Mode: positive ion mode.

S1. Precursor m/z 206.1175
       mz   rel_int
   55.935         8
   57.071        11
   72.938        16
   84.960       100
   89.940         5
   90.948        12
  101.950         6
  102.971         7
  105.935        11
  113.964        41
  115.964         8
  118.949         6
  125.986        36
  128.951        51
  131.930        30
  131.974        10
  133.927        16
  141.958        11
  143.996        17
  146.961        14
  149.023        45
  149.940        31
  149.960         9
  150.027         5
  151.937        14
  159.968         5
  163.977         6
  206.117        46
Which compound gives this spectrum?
Best ion formula, uncertain: C12H16NO2+. Some main peaks are unassigned, so the spectrum may be mixed. It comes off at 4.2 min.

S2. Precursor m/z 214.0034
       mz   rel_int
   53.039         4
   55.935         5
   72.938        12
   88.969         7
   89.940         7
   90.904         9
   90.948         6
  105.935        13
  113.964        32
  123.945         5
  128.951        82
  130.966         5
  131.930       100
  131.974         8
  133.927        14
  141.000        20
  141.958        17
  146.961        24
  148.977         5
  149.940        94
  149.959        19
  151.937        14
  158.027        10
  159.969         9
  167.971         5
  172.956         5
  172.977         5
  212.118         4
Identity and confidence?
Reads as inorganic or metal-containing ion. It comes off at 4.3 min.

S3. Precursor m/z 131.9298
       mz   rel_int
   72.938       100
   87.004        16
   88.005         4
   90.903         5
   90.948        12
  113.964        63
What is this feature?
Reads as inorganic or metal-containing ion. It comes off at 4.3 min.

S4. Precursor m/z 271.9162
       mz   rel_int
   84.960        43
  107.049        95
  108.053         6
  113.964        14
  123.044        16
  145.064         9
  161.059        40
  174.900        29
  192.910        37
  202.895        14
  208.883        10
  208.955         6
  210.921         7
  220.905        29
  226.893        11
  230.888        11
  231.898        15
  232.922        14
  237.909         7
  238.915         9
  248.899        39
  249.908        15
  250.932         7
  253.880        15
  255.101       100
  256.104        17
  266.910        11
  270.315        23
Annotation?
Reads as inorganic or metal-containing ion. It comes off at 4.3 min.

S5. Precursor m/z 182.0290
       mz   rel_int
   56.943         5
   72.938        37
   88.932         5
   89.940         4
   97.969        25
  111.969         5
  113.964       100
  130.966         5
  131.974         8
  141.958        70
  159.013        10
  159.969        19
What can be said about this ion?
Reads as inorganic or metal-containing ion. It comes off at 4.3 min.

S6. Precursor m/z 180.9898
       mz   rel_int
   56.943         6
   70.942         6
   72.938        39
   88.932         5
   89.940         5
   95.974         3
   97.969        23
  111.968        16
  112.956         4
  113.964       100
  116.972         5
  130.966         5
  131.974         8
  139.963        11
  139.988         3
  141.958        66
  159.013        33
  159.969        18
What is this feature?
Reads as inorganic or metal-containing ion. It comes off at 4.3 min.

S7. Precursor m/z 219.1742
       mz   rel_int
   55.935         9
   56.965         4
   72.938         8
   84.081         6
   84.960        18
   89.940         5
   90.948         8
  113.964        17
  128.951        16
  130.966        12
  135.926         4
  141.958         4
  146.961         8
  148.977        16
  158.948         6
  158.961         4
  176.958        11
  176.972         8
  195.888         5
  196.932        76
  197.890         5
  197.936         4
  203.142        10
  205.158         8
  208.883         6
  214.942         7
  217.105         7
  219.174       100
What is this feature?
Best ion formula, uncertain: C15H23O+. Some main peaks are unassigned, so the spectrum may be mixed. It comes off at 4.3 min.

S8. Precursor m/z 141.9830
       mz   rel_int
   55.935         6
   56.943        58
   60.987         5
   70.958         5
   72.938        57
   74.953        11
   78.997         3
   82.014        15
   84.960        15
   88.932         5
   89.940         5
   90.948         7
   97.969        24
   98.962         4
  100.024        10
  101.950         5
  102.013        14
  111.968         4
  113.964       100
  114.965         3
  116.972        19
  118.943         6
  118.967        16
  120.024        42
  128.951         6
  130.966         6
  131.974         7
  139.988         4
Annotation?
Reads as inorganic or metal-containing ion. It comes off at 4.3 min.

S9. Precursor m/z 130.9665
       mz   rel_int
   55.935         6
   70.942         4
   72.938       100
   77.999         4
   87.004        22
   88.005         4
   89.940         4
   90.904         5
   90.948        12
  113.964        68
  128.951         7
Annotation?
Reads as inorganic or metal-containing ion. It comes off at 4.3 min.

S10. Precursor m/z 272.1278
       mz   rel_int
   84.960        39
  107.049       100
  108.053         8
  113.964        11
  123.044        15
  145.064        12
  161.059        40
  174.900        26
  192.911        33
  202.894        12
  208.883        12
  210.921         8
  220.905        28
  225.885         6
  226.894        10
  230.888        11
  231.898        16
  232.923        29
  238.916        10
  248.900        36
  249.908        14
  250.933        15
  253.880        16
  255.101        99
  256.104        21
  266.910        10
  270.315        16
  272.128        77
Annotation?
Ion formula C16H18NO3+; adduct and structure open. Some main peaks are unassigned, so the spectrum may be mixed. It comes off at 4.3 min.

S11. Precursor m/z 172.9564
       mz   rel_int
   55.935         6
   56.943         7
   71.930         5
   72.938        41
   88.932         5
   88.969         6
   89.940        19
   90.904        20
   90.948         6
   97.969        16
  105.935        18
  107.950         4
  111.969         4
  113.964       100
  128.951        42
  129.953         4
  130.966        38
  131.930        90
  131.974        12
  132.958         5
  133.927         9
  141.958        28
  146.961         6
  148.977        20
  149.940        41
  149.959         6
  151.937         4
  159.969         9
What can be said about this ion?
Reads as inorganic or metal-containing ion. It comes off at 4.3 min.

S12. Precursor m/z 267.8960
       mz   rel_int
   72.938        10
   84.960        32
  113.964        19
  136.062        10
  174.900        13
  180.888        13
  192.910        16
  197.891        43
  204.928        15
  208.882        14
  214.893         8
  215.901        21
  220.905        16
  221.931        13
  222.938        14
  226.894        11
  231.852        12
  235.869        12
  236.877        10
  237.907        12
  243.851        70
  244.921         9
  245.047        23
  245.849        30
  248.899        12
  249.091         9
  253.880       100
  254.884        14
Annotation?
Reads as inorganic or metal-containing ion. It comes off at 4.3 min.

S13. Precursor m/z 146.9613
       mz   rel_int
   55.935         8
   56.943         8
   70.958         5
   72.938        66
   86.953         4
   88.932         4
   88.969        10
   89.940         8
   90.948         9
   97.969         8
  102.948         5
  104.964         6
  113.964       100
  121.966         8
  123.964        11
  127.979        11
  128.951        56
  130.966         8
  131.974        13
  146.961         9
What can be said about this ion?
Reads as inorganic or metal-containing ion. It comes off at 4.3 min.

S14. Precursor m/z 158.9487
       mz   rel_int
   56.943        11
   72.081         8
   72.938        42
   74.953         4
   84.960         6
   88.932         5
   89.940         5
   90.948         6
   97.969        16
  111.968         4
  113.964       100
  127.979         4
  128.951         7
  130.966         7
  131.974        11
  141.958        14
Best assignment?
Reads as inorganic or metal-containing ion. It comes off at 4.3 min.

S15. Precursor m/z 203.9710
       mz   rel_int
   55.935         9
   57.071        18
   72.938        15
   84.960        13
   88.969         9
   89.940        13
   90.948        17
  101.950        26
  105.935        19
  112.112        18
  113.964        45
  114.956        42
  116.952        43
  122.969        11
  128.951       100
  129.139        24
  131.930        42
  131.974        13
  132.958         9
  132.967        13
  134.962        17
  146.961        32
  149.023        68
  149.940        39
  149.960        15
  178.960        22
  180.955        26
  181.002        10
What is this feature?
Reads as inorganic or metal-containing ion. It comes off at 4.4 min.

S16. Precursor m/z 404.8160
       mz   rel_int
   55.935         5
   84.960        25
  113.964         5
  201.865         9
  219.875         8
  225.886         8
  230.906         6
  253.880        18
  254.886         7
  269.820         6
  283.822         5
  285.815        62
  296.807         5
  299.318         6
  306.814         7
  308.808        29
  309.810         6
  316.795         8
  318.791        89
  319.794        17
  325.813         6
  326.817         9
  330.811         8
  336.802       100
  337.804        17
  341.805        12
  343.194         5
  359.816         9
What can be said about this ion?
Reads as inorganic or metal-containing ion. It comes off at 4.4 min.

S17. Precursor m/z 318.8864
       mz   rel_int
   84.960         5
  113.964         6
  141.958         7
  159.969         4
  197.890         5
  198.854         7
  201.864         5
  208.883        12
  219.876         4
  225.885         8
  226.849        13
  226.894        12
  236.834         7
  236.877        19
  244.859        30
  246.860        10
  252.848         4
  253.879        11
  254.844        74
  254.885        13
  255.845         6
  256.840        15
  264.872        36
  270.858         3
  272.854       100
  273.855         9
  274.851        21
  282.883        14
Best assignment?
Reads as inorganic or metal-containing ion. It comes off at 4.4 min.

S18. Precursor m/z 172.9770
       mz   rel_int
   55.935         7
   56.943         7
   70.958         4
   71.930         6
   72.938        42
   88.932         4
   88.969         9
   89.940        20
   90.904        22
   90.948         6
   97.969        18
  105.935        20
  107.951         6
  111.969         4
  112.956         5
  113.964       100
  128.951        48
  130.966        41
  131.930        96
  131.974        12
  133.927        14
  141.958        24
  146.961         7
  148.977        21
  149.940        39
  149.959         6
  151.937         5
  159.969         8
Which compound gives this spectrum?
Reads as inorganic or metal-containing ion. It comes off at 4.4 min.

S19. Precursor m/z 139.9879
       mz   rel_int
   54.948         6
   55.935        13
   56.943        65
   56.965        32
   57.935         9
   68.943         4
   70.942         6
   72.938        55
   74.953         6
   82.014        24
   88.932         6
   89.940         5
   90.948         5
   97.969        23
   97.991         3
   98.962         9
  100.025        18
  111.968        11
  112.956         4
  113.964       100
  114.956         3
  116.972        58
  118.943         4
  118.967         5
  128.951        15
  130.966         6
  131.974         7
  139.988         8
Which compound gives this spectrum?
Reads as inorganic or metal-containing ion. It comes off at 4.5 min.

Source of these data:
Source: Nelumbo nucifera
Instrument: Q Exactive
Study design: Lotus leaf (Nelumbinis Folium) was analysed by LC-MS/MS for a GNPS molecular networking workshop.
Method: Q Exactive
Material: leaf
Data set: Workshop molecular network
Tags: Lotus leaf (Nelumbinis Folium), GNPS
